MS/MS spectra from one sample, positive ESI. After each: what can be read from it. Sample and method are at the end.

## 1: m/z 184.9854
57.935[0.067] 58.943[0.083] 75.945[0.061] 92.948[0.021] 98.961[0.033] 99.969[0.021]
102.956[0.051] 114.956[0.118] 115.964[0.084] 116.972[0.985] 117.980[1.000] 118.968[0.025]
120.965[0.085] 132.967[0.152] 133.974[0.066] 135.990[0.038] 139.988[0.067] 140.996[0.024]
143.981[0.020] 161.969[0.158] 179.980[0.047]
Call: Likely inorganic or metal-containing ion. Confidence 0.80. Retention 6.9 min.

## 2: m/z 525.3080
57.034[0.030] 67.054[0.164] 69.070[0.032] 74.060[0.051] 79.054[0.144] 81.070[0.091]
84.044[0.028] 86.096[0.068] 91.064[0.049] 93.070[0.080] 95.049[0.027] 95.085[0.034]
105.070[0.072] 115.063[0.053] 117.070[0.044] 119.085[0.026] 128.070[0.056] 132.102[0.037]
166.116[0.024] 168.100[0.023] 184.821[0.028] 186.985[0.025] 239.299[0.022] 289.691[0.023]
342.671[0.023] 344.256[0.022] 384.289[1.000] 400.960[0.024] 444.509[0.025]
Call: Losses from the precursor: C2H8NO4P to 384.289. Fragments with one fitting formula: 128.070 C6H10NO2+, 105.070 C8H9+, 93.070 C7H9+, 86.096 C5H12N+, 81.070 C6H9+, 79.054 C6H7+, 74.060 C3H8NO+, 67.054 C5H7+. Formula: undetermined. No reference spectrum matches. Retention 6.9 min.

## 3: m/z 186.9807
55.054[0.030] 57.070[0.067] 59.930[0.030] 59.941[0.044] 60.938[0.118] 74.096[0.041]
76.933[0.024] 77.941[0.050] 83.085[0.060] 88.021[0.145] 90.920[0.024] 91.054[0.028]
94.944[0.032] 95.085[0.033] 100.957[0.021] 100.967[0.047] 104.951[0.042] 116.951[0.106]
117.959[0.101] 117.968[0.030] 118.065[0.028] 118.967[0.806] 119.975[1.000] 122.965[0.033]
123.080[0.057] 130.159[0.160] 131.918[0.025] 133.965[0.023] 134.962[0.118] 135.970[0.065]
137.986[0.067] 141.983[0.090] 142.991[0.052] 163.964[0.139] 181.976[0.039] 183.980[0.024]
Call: Likely inorganic or metal-containing ion. Confidence 0.80. Retention 6.9 min.

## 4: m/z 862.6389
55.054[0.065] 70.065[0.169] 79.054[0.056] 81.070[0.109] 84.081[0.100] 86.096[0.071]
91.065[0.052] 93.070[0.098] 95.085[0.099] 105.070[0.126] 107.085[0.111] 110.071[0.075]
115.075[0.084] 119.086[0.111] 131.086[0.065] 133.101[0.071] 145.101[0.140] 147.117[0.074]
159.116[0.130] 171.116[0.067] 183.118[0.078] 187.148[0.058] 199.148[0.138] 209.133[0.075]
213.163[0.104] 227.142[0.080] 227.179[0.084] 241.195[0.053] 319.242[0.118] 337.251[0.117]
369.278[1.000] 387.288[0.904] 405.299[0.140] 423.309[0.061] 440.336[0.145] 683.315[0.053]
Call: [2M+NH4]+ of C25H42O5; a weak lead is Cholic Acid, Methyl Ester, COC(=O)CCC(C)C1CCC2C3C(O)CC4CC(O)CCC4(C)C3CC(O)C12C or something close to it. Likely class: Steroids and steroid derivatives. This ion alone may not settle the call. Confidence 0.62. Retention 6.9 min.
Peaks:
  55.054 C4H7+
  70.065 C4H8N+
  79.054 C6H7+
  81.070 C6H9+
  84.081 C5H10N+
  86.096 C5H12N+
  93.070 C7H9+
  95.085 C7H11+
  105.070 C8H9+
  107.085 C8H11+
  115.075 C6H11O2+
  119.086 C9H11+
  131.086 C10H11+
  133.101 C10H13+
  145.101 C11H13+
  147.117 C11H15+
  159.116 C12H15+
  171.116 C13H15+
  187.148 C14H19+
  199.148 C15H19+
  209.133 C16H17+
  213.163 C16H21+
  227.142 C16H19O+
  227.179 C17H23+
  241.195 C18H25+
  319.242 C24H31+
  337.251 C24H33O+
  369.278 C25H37O2+
  387.288 C25H39O3+
  405.299 C25H41O4+
  423.309 C25H43O5+
  440.336 C25H46NO5+

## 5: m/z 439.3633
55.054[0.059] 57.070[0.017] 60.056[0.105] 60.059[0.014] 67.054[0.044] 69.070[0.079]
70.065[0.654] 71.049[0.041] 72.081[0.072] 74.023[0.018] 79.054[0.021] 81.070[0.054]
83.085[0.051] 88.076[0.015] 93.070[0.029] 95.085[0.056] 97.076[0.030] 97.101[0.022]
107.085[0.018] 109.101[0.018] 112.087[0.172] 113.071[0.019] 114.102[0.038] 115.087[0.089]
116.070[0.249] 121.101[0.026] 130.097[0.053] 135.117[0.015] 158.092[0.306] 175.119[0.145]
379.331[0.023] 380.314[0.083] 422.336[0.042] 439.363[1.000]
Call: Tentatively the lipid FA 18:1 amide of arginine (C24H46N4O3, [M+H]+). Confidence 0.53. Retention 6.9 min.
Peaks:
  55.054 C4H7+
  67.054 C5H7+
  69.070 C5H9+
  70.065 C4H8N+
  71.049 C4H7O+
  72.081 C4H10N+
  81.070 C6H9+
  83.085 C6H11+
  93.070 C7H9+
  95.085 C7H11+
  97.076 C5H9N2+
  112.087 C5H10N3+
  114.102 C5H12N3+
  115.087 C5H11N2O+
  116.070 C5H10NO2+
  130.097 C5H12N3O+
  158.092 C6H12N3O2+
  175.119 C6H15N4O2+
  380.314 C21H40N4O2+•
  422.336 C24H44N3O3+ (NH3 lost)
  439.363 C24H47N4O3+ precursor

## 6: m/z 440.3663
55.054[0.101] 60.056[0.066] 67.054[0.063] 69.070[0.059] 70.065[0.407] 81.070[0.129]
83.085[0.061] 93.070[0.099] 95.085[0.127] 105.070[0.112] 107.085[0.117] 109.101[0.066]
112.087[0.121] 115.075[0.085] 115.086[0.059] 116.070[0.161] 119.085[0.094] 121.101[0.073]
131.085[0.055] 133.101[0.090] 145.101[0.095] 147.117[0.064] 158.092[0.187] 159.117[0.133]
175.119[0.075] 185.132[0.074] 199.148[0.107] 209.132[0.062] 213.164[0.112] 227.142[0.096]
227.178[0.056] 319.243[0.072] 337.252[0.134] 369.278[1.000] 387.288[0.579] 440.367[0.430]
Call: Tentative composition C24H47N4O3+. The selected precursor is its M+1 isotope peak. Confidence 0.59. Retention 6.9 min.

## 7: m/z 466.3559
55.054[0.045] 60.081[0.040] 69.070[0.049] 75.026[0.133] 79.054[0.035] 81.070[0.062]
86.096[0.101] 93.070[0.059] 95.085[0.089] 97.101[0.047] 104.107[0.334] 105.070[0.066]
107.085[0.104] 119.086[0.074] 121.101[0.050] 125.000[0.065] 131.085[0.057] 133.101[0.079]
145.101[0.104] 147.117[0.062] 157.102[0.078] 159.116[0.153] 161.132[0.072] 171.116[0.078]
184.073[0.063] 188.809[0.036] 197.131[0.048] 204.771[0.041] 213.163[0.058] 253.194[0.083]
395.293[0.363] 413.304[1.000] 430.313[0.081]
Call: Fragments with one fitting formula: 161.132 C12H17+, 159.116 C12H15+, 157.102 C12H13+, 147.117 C11H15+, 145.101 C11H13+, 133.101 C10H13+, 131.085 C10H11+, 119.086 C9H11+, 107.085 C8H11+, 105.070 C8H9+, 104.107 C5H14NO+, 95.085 C7H11+, 93.070 C7H9+, 86.096 C5H12N+, 81.070 C6H9+. Formula: undetermined. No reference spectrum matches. Retention 7.0 min.

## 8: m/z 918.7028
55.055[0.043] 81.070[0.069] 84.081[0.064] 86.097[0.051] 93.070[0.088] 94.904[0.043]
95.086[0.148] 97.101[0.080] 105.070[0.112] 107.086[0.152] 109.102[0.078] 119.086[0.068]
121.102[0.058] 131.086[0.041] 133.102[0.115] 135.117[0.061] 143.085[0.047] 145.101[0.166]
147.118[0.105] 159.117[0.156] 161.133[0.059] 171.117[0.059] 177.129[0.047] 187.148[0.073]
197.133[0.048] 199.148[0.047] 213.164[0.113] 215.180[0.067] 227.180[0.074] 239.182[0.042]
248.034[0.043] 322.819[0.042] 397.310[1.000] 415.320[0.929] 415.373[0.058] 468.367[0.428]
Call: Likely trihydroxycholestanoic acid, CC(CCCC(C)C1CCC2C3C(O)CC4CC(O)CCC4(C)C3CC(O)C12C)C(=O)O or a close isomer (C27H46O5, [2M+NH4]+). Likely class: Steroids and steroid derivatives. This ion alone may not settle the call. Confidence 0.74. Retention 7.0 min.
Peaks:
  55.055 C4H7+
  81.070 C6H9+
  84.081 C5H10N+
  86.097 C5H12N+
  93.070 C7H9+
  95.086 C7H11+
  97.101 C7H13+
  105.070 C8H9+
  107.086 C8H11+
  109.102 C8H13+
  119.086 C9H11+
  121.102 C9H13+
  131.086 C10H11+
  133.102 C10H13+
  135.117 C10H15+
  143.085 C11H11+
  145.101 C11H13+
  147.118 C11H15+
  159.117 C12H15+
  161.133 C12H17+
  171.117 C13H15+
  187.148 C14H19+
  197.133 C15H17+
  199.148 C15H19+
  213.164 C16H21+
  215.180 C16H23+
  227.180 C17H23+
  397.310 C27H41O2+
  415.320 C27H43O3+
  468.367 C27H50NO5+

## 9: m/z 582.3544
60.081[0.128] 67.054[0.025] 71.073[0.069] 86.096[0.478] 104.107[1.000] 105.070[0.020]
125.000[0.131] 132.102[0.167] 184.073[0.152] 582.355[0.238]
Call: Tentatively the lipid LPC 23:6 (C31H53NO7P, [M]+). Confidence 0.62. Retention 7.0 min.
Peaks:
  60.081 C3H10N+
  86.096 C5H12N+
  104.107 C5H14NO+
  125.000 C2H6O4P+
  132.102 C6H14NO2+
  184.073 C5H15NO4P+
  582.355 C31H53NO7P+ precursor

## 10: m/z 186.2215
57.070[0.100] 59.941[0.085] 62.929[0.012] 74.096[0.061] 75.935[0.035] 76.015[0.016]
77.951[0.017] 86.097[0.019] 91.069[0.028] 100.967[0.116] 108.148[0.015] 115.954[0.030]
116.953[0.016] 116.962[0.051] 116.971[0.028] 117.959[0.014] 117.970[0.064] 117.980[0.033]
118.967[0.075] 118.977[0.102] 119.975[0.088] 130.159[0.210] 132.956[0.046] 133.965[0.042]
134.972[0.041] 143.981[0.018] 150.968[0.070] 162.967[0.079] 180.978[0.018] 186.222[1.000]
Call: The ion is C12H28N+. Retention 7.0 min.

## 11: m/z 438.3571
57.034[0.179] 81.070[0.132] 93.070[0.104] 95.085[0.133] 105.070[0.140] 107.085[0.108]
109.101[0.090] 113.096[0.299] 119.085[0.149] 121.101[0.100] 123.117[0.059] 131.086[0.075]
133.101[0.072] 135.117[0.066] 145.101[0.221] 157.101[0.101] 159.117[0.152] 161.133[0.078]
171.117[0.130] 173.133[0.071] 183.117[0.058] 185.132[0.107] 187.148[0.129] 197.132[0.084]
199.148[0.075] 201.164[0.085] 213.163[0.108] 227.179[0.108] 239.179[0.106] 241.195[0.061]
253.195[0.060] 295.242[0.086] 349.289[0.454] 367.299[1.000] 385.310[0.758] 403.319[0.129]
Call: [M+NH4]+ of C26H44O4; a weak lead is CCC(=O)CCC(C)C1CCC2C3C(O)CC4CC(O)CCC4(C)C3CC(O)C12C or something close to it. Likely class: Steroids and steroid derivatives. Confidence 0.51. Retention 7.1 min.
Ranked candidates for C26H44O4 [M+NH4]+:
  CCC(=O)CCC(C)C1CCC2C3C(O)CC4CC(O)CCC4(C)C3CC(O)C12C (40%)
  CC(C=O)CC(C)C1CCC2C3C(O)C(C)C4CC(O)CCC4(C)C3CC(O)C12C (7%)
  CC(=O)CCC(C)C1CCC2C3C(O)CC4(C)CC(O)CCC4(C)C3CC(O)C12C (4%)
  CCC(=O)CCC(C)C1CCC2C3CC(O)C4CC(O)CCC4(C)C3CC(O)C12C (4%)
  not listed (45%)
Peaks:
  57.034 C3H5O+
  81.070 C6H9+
  93.070 C7H9+
  95.085 C7H11+
  105.070 C8H9+
  107.085 C8H11+
  109.101 C8H13+
  113.096 C7H13O+
  119.085 C9H11+
  121.101 C9H13+
  123.117 C9H15+
  131.086 C10H11+
  133.101 C10H13+
  135.117 C10H15+
  145.101 C11H13+
  157.101 C12H13+
  159.117 C12H15+
  161.133 C12H17+
  171.117 C13H15+
  173.133 C13H17+
  183.117 C14H15+
  185.132 C14H17+
  187.148 C14H19+
  197.132 C15H17+
  199.148 C15H19+
  201.164 C15H21+
  213.163 C16H21+
  227.179 C17H23+
  239.179 C18H23+
  349.289 C26H37+ (H11NO4 lost)
  367.299 C26H39O+ (H9NO3 lost)
  385.310 C26H41O2+ (2 H2O + NH3 lost)
  403.319 C26H43O3+ (H2O + NH3 lost)

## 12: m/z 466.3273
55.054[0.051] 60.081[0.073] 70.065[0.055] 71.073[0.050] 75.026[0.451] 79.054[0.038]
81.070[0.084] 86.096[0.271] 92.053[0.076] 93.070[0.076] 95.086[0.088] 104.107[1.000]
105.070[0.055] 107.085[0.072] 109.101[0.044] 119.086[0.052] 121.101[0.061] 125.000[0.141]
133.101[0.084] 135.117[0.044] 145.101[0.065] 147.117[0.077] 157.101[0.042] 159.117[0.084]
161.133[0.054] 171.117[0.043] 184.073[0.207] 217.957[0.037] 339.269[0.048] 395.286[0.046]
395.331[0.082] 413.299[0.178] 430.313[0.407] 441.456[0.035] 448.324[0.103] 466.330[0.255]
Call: Tentatively the lipid LPC O-15:1 (C23H48NO6P, [M+H]+). This scan alone may not settle the call. Confidence 0.63. Retention 7.1 min.
Peaks:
  55.054 C4H7+
  60.081 C3H10N+
  70.065 C4H8N+
  81.070 C6H9+
  86.096 C5H12N+
  93.070 C7H9+
  95.086 C7H11+
  104.107 C5H14NO+
  105.070 C8H9+
  107.085 C8H11+
  109.101 C8H13+
  119.086 C9H11+
  121.101 C9H13+
  125.000 C2H6O4P+
  133.101 C10H13+
  135.117 C10H15+
  145.101 C11H13+
  147.117 C11H15+
  157.101 C12H13+
  159.117 C12H15+
  161.133 C12H17+
  171.117 C13H15+
  184.073 C5H15NO4P+
  466.330 C23H49NO6P+ precursor

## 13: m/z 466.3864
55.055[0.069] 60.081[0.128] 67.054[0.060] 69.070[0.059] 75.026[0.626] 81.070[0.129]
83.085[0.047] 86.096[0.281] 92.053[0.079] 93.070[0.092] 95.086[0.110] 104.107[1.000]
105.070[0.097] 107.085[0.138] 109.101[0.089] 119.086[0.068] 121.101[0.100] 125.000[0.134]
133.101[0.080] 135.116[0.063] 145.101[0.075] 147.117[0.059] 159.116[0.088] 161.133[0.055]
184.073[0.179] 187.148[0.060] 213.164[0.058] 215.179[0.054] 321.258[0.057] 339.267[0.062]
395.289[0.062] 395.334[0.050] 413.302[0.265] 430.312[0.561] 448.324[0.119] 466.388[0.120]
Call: Fragments with one fitting formula: 161.133 C12H17+, 159.116 C12H15+, 147.117 C11H15+, 145.101 C11H13+, 135.116 C10H15+, 133.101 C10H13+, 121.101 C9H13+, 119.086 C9H11+, 109.101 C8H13+, 107.085 C8H11+, 105.070 C8H9+, 104.107 C5H14NO+, 95.086 C7H11+, 93.070 C7H9+, 86.096 C5H12N+, 81.070 C6H9+, 69.070 C5H9+, 67.054 C5H7+, 60.081 C3H10N+, 55.055 C4H7+. Formula: undetermined. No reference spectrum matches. Retention 7.1 min.

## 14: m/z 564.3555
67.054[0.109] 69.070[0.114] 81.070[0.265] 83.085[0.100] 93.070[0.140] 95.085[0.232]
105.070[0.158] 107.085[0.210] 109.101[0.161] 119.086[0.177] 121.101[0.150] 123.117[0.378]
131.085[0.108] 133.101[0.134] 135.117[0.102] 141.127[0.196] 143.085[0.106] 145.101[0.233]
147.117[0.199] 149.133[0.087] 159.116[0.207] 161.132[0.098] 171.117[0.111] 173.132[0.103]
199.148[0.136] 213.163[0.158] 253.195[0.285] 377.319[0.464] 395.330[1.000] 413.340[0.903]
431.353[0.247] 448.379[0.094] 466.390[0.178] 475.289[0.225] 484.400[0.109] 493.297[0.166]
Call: Ion C28H54NO8S+, likely [M+NH4]+ of C28H50O8S; structure open. Confidence 0.84. Retention 7.1 min.
Ranked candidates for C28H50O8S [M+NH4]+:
  CC(CCC(C)(O)C(C)(C)OS(=O)(=O)O)C1CCC2C3C(O)CC4CC(O)CCC4(C)C3CC(O)C12C (in silico) (13%)
  not listed (87%)
Peaks:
  67.054 C5H7+
  69.070 C5H9+
  81.070 C6H9+
  83.085 C6H11+
  93.070 C7H9+
  95.085 C7H11+
  105.070 C8H9+
  107.085 C8H11+
  109.101 C8H13+
  119.086 C9H11+
  121.101 C9H13+
  123.117 C9H15+
  131.085 C10H11+
  133.101 C10H13+
  135.117 C10H15+
  141.127 C9H17O+
  143.085 C11H11+
  145.101 C11H13+
  147.117 C11H15+
  149.133 C11H17+
  159.116 C12H15+
  161.132 C12H17+
  171.117 C13H15+
  173.132 C13H17+
  199.148 C15H19+
  213.163 C16H21+
  253.195 C19H25+
  466.390 C28H52NO4+ (H2O4S lost)
  484.400 C28H54NO5+ (SO3 lost)
  493.297 C28H45O5S+ (H9NO3 lost)

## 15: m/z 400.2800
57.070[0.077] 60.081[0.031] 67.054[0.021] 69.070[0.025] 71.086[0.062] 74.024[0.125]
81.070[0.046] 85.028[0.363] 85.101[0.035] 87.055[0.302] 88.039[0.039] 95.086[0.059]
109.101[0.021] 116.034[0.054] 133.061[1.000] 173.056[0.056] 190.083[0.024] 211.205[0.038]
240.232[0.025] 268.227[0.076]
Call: [M+H]+ of C20H37N3O5; a weak lead is CCCCCCCCCCCCCC(=O)NCC(=O)NC(CC(N)=O)C(=O)O or something close to it. Likely class: Carboxylic acids and derivatives. Confidence 0.69. Retention 7.1 min.
Ranked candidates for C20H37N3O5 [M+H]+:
  CCCCCCCCCCCCCC(=O)NCC(=O)NC(CC(N)=O)C(=O)O (69%)
  not listed (31%)
Peaks:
  57.070 C4H9+
  71.086 C5H11+
  74.024 C2H4NO2+
  81.070 C6H9+
  85.028 C4H5O2+
  87.055 C3H7N2O+
  95.086 C7H11+
  116.034 C4H6NO3+
  133.061 C4H9N2O3+
  173.056 C6H9N2O4+
  268.227 C16H30NO2+

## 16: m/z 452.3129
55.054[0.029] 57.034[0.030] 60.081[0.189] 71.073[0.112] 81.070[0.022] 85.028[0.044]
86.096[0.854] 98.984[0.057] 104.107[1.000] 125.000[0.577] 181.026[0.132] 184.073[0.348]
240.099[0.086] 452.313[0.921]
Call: Ion C22H47NO6P+, likely [M+H]+ of C22H46NO6P; structure open. Likely class: Glycerophospholipids. Confidence 0.98. Retention 7.1 min.
Peaks:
  60.081 C3H10N+
  85.028 C4H5O2+
  86.096 C5H12N+
  98.984 H4O4P+
  104.107 C5H14NO+
  125.000 C2H6O4P+
  181.026 C5H10O5P+
  184.073 C5H15NO4P+
  240.099 C8H19NO5P+
  452.313 C22H47NO6P+ precursor

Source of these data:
Organism or sample type: Mus musculus
Instrument: Q Exactive
Sample: extract: 70% methanol; material: ileum
Dataset: BAAT knockout mouse metabolome
Tags: Mouse, bile acid, BAAT
